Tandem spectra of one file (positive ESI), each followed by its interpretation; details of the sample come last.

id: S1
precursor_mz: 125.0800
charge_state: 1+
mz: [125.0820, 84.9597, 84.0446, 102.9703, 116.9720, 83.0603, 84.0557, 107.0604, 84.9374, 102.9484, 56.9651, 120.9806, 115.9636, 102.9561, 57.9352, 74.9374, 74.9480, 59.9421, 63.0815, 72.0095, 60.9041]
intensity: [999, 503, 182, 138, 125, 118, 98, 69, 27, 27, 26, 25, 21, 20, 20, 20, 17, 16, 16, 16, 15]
Formula: undetermined. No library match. Retention 8.2 min.

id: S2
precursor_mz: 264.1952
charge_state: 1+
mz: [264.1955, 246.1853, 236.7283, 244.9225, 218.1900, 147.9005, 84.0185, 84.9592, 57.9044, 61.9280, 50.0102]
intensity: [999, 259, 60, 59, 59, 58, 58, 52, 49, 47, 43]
The ion is C16H26NO2+. Retention 4.2 min.

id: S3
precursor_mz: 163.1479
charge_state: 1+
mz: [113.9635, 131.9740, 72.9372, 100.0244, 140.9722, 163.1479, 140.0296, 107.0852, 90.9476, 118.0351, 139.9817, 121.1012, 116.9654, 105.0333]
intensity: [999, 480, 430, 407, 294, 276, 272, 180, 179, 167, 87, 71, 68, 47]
The ion is C12H19+. A better scan would help confirm this. Much of the strong signal is not assigned to this ion. Retention 5.3 min.

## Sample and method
Source: Homo sapiens
Acquired on: Q Exactive
Study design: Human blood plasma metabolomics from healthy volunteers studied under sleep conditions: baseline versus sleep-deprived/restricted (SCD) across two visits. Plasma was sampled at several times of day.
Extract: methanol-water (4:1)
Material: blood plasma
Method: C18 positive mode Q Exactive
Time: Visit2
Clinical group: sleep deprivation
Sampling clock time: 11:15
Project: ONR Primary - Human-Plasma
Accession: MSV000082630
